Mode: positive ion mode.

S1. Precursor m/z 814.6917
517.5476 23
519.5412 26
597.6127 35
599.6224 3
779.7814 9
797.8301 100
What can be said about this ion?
Best ion formula, uncertain: C51H92NO6+. Much of the strong signal is not assigned to this ion. Observed at 1543 s.

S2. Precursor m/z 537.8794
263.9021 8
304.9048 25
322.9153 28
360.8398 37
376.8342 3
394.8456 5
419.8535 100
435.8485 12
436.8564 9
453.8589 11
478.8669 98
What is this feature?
Reads as inorganic or metal-containing ion. Confidence 0.80. Observed at 1493 s.

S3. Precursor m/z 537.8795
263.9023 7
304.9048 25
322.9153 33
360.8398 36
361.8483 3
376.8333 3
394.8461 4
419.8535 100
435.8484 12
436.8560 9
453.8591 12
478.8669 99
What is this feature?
Reads as inorganic or metal-containing ion. Confidence 0.80. Observed at 1525 s.

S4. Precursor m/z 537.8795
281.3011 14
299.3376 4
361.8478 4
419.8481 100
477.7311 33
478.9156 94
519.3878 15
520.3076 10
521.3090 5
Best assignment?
Reads as inorganic or metal-containing ion. This scan alone may not settle the call. Confidence 0.78. Observed at 1525 s.

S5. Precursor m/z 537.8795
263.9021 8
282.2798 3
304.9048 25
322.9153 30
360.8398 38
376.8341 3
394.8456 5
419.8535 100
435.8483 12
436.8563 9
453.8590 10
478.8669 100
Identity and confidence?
Reads as inorganic or metal-containing ion. Confidence 0.80. Observed at 1515 s.

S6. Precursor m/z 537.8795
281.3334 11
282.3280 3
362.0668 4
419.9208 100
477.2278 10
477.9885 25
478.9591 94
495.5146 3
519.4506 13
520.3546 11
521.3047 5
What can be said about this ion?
Reads as inorganic or metal-containing ion. This scan alone may not settle the call. Confidence 0.78. Observed at 1483 s.

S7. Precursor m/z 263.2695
104.9923 4
132.1385 100 C7H18NO+
What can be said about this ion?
Best ion formula, uncertain: C14H35N2O2+. Confidence 0.74. Observed at 1497 s.

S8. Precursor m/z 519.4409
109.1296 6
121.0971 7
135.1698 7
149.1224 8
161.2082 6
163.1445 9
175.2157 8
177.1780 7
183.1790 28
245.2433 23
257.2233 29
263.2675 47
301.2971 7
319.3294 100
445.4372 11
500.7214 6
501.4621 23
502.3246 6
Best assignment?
Best ion formula, uncertain: C33H59O4+. This scan alone may not settle the call. Observed at 1524 s.

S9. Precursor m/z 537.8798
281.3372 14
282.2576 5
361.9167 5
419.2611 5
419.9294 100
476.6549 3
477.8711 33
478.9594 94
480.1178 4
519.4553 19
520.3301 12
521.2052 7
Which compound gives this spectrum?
Reads as inorganic or metal-containing ion. Confidence 0.80. Observed at 1539 s.

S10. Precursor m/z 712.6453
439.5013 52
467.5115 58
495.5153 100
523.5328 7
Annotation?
Composition C43H86NO6+; not identified further. This scan alone may not settle the call. Observed at 1556 s.

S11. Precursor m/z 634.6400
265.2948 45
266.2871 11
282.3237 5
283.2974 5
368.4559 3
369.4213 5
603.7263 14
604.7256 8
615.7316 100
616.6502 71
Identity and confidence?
Best ion formula, uncertain: C42H82NO2+. The selected precursor is its M+2 isotope peak. Observed at 1519 s.

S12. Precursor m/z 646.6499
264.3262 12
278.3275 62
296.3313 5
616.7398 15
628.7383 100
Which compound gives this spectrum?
Reads as inorganic or metal-containing ion. This scan alone may not settle the call. Confidence 0.78. Observed at 1534 s.

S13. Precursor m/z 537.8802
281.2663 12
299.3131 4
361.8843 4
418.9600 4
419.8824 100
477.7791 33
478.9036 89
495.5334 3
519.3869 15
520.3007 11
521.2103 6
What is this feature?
Reads as inorganic or metal-containing ion. Confidence 0.65. Observed at 1505 s.

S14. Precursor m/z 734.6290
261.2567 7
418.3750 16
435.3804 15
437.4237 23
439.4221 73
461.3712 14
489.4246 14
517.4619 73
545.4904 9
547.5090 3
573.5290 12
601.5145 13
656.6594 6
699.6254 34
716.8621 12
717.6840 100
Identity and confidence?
Best ion formula, uncertain: C45H84NO6+. Observed at 1494 s.

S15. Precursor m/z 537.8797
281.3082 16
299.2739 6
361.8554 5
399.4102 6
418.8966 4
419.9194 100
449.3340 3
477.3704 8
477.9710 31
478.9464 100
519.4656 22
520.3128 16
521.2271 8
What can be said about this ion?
Reads as inorganic or metal-containing ion. Confidence 0.80. Observed at 1557 s.

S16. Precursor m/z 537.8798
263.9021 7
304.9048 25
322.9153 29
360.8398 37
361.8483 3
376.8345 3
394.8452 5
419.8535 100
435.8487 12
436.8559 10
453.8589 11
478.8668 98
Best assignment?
Reads as inorganic or metal-containing ion. Confidence 0.80. Observed at 1538 s.

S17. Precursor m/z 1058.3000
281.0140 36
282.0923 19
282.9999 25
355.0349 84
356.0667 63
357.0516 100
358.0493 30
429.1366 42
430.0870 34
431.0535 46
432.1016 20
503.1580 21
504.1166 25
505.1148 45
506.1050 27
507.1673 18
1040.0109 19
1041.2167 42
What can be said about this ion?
Reads as siloxane background ion. This scan alone may not settle the call. Confidence 0.93. Observed at 1509 s.

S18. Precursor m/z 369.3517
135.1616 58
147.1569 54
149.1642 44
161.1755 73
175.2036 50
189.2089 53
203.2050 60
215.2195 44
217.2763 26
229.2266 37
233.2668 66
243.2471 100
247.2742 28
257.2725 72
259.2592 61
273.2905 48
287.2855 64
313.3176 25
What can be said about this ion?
Composition C27H45+; not identified further. This scan alone may not settle the call. Much of the strong signal is not assigned to this ion. Observed at 1527 s.

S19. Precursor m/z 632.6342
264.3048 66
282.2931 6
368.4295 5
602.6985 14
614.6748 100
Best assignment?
Reads as inorganic or metal-containing ion. Confidence 0.80. Observed at 1521 s.

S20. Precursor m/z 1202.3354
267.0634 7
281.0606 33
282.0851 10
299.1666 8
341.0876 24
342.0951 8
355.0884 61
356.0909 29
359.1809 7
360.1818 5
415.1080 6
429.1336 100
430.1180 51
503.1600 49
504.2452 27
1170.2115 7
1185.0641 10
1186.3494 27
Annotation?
Reads as siloxane background ion. This scan alone may not settle the call. Confidence 0.93. Observed at 1551 s.

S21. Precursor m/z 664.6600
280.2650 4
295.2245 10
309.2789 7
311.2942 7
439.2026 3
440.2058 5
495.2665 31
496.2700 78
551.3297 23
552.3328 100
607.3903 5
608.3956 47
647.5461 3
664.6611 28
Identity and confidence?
Best ion formula, uncertain: C43H86NO3+. Much of the strong signal is not assigned to this ion. Observed at 1544 s.

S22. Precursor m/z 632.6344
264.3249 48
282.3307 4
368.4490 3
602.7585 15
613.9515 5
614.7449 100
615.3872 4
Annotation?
Best ion formula, uncertain: C42H82NO2+. This scan alone may not settle the call. Much of the strong signal is not assigned to this ion. Observed at 1512 s.

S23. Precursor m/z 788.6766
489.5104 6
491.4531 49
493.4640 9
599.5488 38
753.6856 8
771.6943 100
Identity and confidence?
Best ion formula, uncertain: C49H90NO6+. Much of the strong signal is not assigned to this ion. Observed at 1534 s.

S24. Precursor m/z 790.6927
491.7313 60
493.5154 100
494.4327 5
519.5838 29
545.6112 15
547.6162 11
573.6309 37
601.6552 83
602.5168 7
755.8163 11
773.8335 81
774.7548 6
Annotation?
Composition C49H92NO6+; not identified further. This scan alone may not settle the call. Observed at 1566 s.

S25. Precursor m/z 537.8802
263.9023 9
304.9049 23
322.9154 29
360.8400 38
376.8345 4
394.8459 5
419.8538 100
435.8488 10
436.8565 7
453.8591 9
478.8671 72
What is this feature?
Reads as inorganic or metal-containing ion. Confidence 0.80. Observed at 1504 s.

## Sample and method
Instrument: LTQ Velos ETD
Run type: pooled QC
Method: LC-MS/MS lipidomics positive mode
Title: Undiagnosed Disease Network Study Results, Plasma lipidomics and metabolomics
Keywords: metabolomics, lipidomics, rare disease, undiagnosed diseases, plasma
